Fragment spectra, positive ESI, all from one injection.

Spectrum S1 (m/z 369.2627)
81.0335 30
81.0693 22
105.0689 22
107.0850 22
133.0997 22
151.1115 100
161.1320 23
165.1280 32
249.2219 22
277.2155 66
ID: Likely the lipid MG 18:3;O (C21H36O5, [M+H]+). (p = 0.72). Retention time: 385 s.
Peaks:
- 81.0335 C5H5O+
- 81.0693 C6H9+
- 105.0689 C8H9+
- 107.0850 C8H11+
- 151.1115 C10H15O+
- 161.1320 C12H17+
- 165.1280 C11H17O+
- 249.2219 C17H29O+ (loss of C4H8O4)
- 277.2155 C18H29O2+ (loss of C3H8O3)

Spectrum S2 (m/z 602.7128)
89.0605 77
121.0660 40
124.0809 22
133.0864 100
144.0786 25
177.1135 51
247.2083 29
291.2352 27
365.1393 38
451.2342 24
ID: By mass alone: 133.0864 C6H13O3+, 89.0605 C4H9O2+. Retention time: 415 s.

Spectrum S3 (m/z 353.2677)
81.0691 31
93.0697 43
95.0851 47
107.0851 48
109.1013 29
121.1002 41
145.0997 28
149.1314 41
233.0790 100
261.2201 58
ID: The ion is C21H37O4+. (p = 0.98). Retention time: 373 s.
Peaks:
- 81.0691 C6H9+
- 93.0697 C7H9+
- 95.0851 C7H11+
- 107.0851 C8H11+
- 109.1013 C8H13+
- 121.1002 C9H13+
- 149.1314 C11H17+
- 261.2201 C18H29O+ (loss of C3H8O3)

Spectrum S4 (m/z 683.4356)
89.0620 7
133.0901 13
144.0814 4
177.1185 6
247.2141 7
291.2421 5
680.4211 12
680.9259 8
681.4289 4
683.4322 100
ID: Ion formula probably C35H64NaO11+. This scan alone may not settle the call. Retention time: 421 s.

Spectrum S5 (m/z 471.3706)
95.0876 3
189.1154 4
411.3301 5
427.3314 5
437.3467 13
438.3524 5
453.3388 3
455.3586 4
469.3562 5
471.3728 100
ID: Unknown. Retention time: 480 s.

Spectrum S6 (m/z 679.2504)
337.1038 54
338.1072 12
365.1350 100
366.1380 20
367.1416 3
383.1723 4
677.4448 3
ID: Ion formula probably C38H40NaO10+. This ion alone may not settle the call. (p = 0.62). Retention time: 371 s.
Peaks:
- 337.1038 C18H18NaO5+
- 365.1350 C20H22NaO5+

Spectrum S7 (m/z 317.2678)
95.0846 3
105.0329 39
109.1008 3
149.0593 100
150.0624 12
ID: Ion C18H37O4+, likely [M+H]+ of C18H36O4; structure open. Retention time: 376 s.

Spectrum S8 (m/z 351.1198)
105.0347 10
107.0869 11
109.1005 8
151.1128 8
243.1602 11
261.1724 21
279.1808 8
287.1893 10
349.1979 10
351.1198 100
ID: Ion formula probably C21H19O5+. This scan alone may not settle the call. Retention time: 383 s.

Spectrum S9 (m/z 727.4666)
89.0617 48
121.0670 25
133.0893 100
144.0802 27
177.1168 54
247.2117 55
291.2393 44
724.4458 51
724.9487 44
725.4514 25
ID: By mass alone: 144.0802 C10H10N+. Retention time: 417 s.

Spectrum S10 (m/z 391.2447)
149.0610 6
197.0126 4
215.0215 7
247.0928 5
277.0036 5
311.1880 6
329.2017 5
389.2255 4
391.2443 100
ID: Ion formula probably C21H36NaO5+. Retention time: 380 s.

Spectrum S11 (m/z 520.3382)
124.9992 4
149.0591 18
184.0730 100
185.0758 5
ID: Likely the lipid LPC 18:2 (C26H50NO7P, [M+H]+). (p = 0.83). Retention time: 374 s.
Peaks:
- 149.0591 C9H9O2+
- 184.0730 C5H15NO4P+

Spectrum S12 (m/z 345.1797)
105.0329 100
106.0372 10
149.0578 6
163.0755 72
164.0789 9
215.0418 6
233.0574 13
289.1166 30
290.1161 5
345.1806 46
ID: Ion C15H31NaO5P+, likely [M+Na]+ of C15H31O5P; structure open. This scan alone may not settle the call. (p = 0.72). Retention time: 389 s.
Peaks:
- 105.0329 C7H5O+
- 163.0755 C10H11O2+ (loss of C5H20NaO3P)
- 289.1166 C11H23NaO5P+ (loss of C4H8)
- 345.1806 C15H31NaO5P+ precursor
Ranked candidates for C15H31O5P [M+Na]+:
- butyl 3-dibutoxyphosphorylpropanoate, CCCCOC(=O)CCP(=O)(OCCCC)OCCCC: 33%
- butyl 2-dibutoxyphosphorylpropanoate, CCCCOC(=O)C(C)P(=O)(OCCCC)OCCCC: 5%
- other: 62%

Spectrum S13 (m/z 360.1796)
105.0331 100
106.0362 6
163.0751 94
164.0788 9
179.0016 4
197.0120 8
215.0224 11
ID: [M+NH4]+ of C20H22O5; best candidate, uncertain: Di(propylene glycol) dibenzoate, CC(COCC(C)OC(=O)c1ccccc1)OC(=O)c1ccccc1. (p = 0.62). Retention time: 406 s.
Peaks:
- 105.0331 C7H5O+
- 163.0751 C10H11O2+ (loss of C10H15NO3)
Ranked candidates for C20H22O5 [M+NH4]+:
- Di(propylene glycol) dibenzoate, CC(COCC(C)OC(=O)c1ccccc1)OC(=O)c1ccccc1: 62%
- 2-(2-benzoyloxypropoxy)propyl benzoate, CC(COC(=O)c1ccccc1)OCC(C)OC(=O)c1ccccc1: 14%
- 2-(1-benzoyloxypropan-2-yloxy)propyl benzoate, CC(COC(=O)c1ccccc1)OC(C)COC(=O)c1ccccc1: 6%
- 3-(3-benzoyloxypropoxy)propyl benzoate, O=C(OCCCOCCCOC(=O)c1ccccc1)c1ccccc1: 4%
- other: 14%

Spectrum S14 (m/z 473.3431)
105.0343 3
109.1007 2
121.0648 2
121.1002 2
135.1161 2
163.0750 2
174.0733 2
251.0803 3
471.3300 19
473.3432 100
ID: Ion formula probably C24H50NaO7+. This ion alone may not settle the call. Retention time: 414 s.

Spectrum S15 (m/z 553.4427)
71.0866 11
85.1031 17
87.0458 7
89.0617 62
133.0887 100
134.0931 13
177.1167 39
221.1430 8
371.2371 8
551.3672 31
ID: Ion formula probably C28H61N2O8+. This ion alone may not settle the call. Some main peaks are unassigned, so the spectrum may be mixed. Retention time: 438 s.

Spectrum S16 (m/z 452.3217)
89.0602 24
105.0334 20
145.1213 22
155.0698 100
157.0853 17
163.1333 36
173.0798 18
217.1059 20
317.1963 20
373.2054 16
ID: [M+NH4]+ of C22H42O8; best candidate, uncertain: Bis[2-(2-butoxyethoxy)ethyl] hexandioate, CCCCOCCOCCOC(=O)CCCCC(=O)OCCOCCOCCCC. (p = 0.66). Retention time: 402 s.
Peaks:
- 89.0602 C4H9O2+
- 105.0334 C7H5O+
- 145.1213 C8H17O2+
- 155.0698 C8H11O3+
- 157.0853 C8H13O3+
- 163.1333 C8H19O3+
- 173.0798 C8H13O4+
- 217.1059 C10H17O5+
Ranked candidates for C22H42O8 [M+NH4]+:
- Bis[2-(2-butoxyethoxy)ethyl] hexandioate, CCCCOCCOCCOC(=O)CCCCC(=O)OCCOCCOCCCC: 66%
- bis[2-[2-(2-methylpropoxy)ethoxy]ethyl] hexanedioate, CC(C)COCCOCCOC(=O)CCCCC(=O)OCCOCCOCC(C)C: 5%
- other: 29%

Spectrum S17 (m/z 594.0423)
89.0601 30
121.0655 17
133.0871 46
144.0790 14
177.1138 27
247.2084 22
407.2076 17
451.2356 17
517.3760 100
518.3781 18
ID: By mass alone: 121.0655 C8H9O+, 89.0601 C4H9O2+. Retention time: 414 s.

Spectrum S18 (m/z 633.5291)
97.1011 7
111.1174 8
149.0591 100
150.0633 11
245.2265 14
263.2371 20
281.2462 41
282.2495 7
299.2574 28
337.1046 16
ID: Ion formula probably C36H73O8+. (p = 0.67). Retention time: 368 s.
Peaks:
- 97.1011 C7H13+
- 111.1174 C8H15+
- 149.0591 C9H9O2+
- 245.2265 C18H29+
- 263.2371 C18H31O+
- 281.2462 C18H33O2+
- 299.2574 C18H35O3+
Ranked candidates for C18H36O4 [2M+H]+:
- 9,10-Dihydroxystearic acid, CCCCCCCCC(O)C(O)CCCCCCCC(=O)O: 30%
- other: 70%

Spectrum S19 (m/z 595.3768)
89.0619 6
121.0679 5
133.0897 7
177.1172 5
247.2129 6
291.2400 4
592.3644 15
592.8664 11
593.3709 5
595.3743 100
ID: Unknown. Retention time: 422 s.

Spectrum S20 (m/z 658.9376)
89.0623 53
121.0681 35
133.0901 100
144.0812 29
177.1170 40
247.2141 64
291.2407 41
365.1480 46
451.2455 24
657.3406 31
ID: By mass alone: 144.0812 C10H10N+. Retention time: 421 s.

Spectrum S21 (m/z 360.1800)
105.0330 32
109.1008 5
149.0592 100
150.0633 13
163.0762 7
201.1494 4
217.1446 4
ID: Ion formula probably C20H26NO5+. (p = 0.53). Retention time: 362 s.
Peaks:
- 105.0330 C7H5O+
- 109.1008 C8H13+
- 149.0592 C9H9O2+

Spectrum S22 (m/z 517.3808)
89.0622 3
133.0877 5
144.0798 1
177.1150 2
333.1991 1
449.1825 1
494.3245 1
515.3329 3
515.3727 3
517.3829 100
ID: By mass alone: 144.0798 C10H10N+. Retention time: 430 s.

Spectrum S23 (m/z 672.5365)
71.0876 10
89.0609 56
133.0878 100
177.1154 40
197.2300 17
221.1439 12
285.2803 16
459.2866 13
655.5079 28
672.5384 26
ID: Ion formula probably C38H74NO8+. This scan alone may not settle the call. Retention time: 483 s.

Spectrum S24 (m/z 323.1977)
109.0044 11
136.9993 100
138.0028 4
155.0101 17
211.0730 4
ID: [M+H]+ of C15H31O5P, probably butyl 3-dibutoxyphosphorylpropanoate, CCCCOC(=O)CCP(=O)(OCCCC)OCCCC. (p = 0.72). Retention time: 388 s.
Peaks:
- 109.0044 C2H6O3P+
- 136.9993 C3H6O4P+ (loss of C12H26O)
- 155.0101 C3H8O5P+ (loss of C12H24)
- 211.0730 C7H16O5P+ (loss of C8H16)
Ranked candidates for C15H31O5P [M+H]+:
- butyl 3-dibutoxyphosphorylpropanoate, CCCCOC(=O)CCP(=O)(OCCCC)OCCCC: 72%
- other: 28%

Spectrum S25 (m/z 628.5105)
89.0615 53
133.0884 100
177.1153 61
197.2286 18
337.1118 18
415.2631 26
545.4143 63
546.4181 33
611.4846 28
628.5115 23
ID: Precursor loses NH3 to 611.4846. Retention time: 470 s.

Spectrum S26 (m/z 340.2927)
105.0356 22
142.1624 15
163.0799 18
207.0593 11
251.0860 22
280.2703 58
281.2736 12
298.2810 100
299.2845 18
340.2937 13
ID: Precursor loses C2H2O to 298.2810, C2H4O2 to 280.2703. Retention time: 451 s.

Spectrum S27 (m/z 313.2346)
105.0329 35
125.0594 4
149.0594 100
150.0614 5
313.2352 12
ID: Ranked ion formulas (unconfirmed): C16H34NaO4+ (score 0.11, explains 84%). Retention time: 393 s.

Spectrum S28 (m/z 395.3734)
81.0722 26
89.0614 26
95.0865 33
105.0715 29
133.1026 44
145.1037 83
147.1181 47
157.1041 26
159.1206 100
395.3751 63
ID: Unassigned. Retention time: 468 s.

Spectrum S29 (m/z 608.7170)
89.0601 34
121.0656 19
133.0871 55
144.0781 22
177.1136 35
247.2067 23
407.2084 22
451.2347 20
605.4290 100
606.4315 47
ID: By mass alone: 89.0601 C4H9O2+. Retention time: 415 s.

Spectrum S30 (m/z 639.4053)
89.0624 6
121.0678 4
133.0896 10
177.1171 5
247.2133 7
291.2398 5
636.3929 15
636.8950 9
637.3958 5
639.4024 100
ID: The ion is C33H60NaO10+. This scan alone may not settle the call. Retention time: 423 s.

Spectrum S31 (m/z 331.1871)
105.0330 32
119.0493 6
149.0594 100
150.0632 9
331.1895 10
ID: [M+Na]+ of C18H28O4; best candidate, uncertain: 2-(2-heptoxyethoxy)ethyl benzoate, CCCCCCCOCCOCCOC(=O)c1ccccc1. (p = 0.58). Retention time: 387 s.
Peaks:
- 105.0330 C7H5O+
- 119.0493 C8H7O+
- 149.0594 C9H9O2+ (loss of C9H19NaO2)
- 331.1895 C18H28NaO4+ precursor
Ranked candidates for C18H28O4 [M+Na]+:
- 2-(2-heptoxyethoxy)ethyl benzoate, CCCCCCCOCCOCCOC(=O)c1ccccc1: 58%
- other: 42%

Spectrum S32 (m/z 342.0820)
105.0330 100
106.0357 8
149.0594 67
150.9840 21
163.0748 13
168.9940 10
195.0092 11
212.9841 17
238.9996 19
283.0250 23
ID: Ranked ion formulas (unconfirmed): C9H23NNaO7P2+ (score 0.19, explains 74%). Retention time: 362 s.

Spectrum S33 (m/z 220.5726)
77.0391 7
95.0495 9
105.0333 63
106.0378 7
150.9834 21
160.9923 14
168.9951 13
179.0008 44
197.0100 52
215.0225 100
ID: No confident match or formula. Retention time: 396 s.

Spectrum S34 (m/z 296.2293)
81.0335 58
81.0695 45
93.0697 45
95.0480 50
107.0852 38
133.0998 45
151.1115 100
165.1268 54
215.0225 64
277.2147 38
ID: A weak lead: FA 18:3;O, C18H30O3, [M+H]+. The selected precursor is its M+1 isotope peak. (p = 0.65). Retention time: 410 s.

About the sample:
Sample origin: Homo sapiens
Mass spectrometer: maXis
Preparation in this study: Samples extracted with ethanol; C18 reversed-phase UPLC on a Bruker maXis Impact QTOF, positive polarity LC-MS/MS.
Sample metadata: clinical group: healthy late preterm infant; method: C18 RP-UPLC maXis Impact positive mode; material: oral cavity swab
